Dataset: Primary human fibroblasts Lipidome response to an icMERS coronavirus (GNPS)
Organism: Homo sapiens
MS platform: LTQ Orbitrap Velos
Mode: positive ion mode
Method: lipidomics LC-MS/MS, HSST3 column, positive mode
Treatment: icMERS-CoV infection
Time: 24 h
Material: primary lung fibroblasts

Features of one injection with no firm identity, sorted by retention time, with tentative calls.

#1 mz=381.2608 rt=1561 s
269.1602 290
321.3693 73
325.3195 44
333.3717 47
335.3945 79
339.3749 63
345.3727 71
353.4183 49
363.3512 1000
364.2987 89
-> Ion formula C20H38NaO5+; adduct and structure open. A better scan would help confirm this.

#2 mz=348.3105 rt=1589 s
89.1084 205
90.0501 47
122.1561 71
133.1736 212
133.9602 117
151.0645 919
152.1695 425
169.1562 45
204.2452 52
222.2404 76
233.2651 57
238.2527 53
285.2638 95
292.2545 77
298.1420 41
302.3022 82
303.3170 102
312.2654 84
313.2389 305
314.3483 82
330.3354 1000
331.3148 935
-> Ion formula probably C19H42NO4+. This ion alone may not settle the call. Much of the strong signal is not assigned to this ion.

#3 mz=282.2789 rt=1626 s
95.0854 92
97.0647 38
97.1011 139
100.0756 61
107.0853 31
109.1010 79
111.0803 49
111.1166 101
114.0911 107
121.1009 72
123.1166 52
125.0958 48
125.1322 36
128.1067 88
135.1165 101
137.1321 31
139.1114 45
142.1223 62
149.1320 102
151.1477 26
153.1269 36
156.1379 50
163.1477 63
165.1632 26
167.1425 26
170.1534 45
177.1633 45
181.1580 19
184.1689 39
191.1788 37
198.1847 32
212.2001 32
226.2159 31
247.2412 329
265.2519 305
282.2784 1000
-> A weak lead: FA 18:1 amide, C18H35NO, [M+H]+. Estimated probability 0.61.
Annotated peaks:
m/z 282.2784 precursor
m/z 265.2519 C18H33O+
m/z 247.2412 C18H31+
m/z 226.2159 C14H28NO+
m/z 212.2001 C13H26NO+
m/z 198.1847 C12H24NO+
m/z 184.1689 C11H22NO+
m/z 181.1580 C12H21O+
m/z 170.1534 C10H20NO+
m/z 167.1425 C11H19O+
m/z 165.1632 C12H21+
m/z 156.1379 C9H18NO+
m/z 153.1269 C10H17O+
m/z 151.1477 C11H19+
m/z 149.1320 C11H17+
m/z 142.1223 C8H16NO+
m/z 139.1114 C9H15O+
m/z 137.1321 C10H17+
m/z 135.1165 C10H15+
m/z 128.1067 C7H14NO+
m/z 125.1322 C9H17+
m/z 125.0958 C8H13O+
m/z 123.1166 C9H15+
m/z 121.1009 C9H13+
m/z 114.0911 C6H12NO+
m/z 111.1166 C8H15+
m/z 111.0803 C7H11O+
m/z 109.1010 C8H13+
m/z 107.0853 C8H11+
m/z 100.0756 C5H10NO+
m/z 97.1011 C7H13+
m/z 97.0647 C6H9O+
m/z 95.0854 C7H11+

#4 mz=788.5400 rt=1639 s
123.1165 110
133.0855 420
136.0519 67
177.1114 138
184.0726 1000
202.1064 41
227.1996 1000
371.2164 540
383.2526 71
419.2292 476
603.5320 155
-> Probably PS 36:2, C42H78NO10P, as [M+H]+. Estimated probability 0.78.
Annotated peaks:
m/z 603.5320 C39H71O4+
m/z 383.2526 C18H40O6P+
m/z 371.2164 C16H36O7P+
m/z 227.1996 C14H27O2+
m/z 202.1064 C9H16NO4+
m/z 184.0726 C5H15NO4P+
m/z 123.1165 C9H15+

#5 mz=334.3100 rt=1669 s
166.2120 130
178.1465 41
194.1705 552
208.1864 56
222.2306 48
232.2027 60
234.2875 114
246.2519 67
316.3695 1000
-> Ion formula C22H40NO+; adduct and structure open. A better scan would help confirm this. Much of the strong signal is not assigned to this ion.

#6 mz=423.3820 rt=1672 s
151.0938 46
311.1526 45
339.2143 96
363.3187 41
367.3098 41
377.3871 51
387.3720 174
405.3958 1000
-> Ion formula C27H51O3+; adduct and structure open. A better scan would help confirm this. Much of the strong signal is not assigned to this ion.

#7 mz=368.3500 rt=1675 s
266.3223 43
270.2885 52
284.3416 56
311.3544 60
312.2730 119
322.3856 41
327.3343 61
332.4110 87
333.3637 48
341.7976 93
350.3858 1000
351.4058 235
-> Ion formula probably C23H46NO2+. A better scan would help confirm this.

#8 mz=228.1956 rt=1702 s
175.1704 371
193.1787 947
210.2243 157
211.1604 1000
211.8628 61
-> Ion formula probably C13H26NO2+. A better scan would help confirm this. Much of the strong signal is not assigned to this ion.

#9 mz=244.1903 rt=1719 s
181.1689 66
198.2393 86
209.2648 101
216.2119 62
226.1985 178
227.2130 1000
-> Ion formula C13H26NO3+; adduct and structure open. A better scan would help confirm this. Much of the strong signal is not assigned to this ion.

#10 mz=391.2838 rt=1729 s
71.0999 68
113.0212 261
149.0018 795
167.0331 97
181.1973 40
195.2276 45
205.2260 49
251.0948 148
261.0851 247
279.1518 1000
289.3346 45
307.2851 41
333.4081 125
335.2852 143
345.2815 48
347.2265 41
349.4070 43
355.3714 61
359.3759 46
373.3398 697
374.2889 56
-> Ion formula probably C24H39O4+. Much of the strong signal is not assigned to this ion.

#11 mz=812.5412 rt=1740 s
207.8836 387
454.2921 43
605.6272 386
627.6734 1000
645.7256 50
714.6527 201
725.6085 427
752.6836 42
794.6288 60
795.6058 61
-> Ion formula probably C44H79NO10P+. Much of the strong signal is not assigned to this ion.

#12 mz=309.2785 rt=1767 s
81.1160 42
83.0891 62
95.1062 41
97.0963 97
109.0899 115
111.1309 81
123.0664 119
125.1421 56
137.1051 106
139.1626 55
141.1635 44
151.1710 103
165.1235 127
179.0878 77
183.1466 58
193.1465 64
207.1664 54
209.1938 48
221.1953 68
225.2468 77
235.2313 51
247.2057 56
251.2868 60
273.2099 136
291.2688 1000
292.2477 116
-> Neutral losses: H2O to 291.2688. Candidate ion formulas, none certain: C20H37O2+ (19% of fragment height). If right, neutral C20H36O2, [M+H]+. If C20H37O2+: fragments: 291.2688 C20H35O+, 247.2057 C17H27O+, 141.1635 C10H21+.

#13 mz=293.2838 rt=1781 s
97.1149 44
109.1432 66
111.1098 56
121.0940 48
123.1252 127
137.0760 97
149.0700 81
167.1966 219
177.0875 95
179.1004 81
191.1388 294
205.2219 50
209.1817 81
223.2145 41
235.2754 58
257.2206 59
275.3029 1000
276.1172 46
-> Ion formula C20H37O+; adduct and structure open. A better scan would help confirm this. Much of the strong signal is not assigned to this ion.

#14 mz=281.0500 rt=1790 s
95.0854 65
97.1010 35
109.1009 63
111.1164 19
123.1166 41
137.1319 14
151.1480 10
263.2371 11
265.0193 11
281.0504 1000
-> Unassigned.

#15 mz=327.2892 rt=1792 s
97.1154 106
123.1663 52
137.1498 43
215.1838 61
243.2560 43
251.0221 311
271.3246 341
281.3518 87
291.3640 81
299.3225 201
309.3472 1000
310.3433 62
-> Ion formula C20H39O3+; adduct and structure open. A better scan would help confirm this. Much of the strong signal is not assigned to this ion.
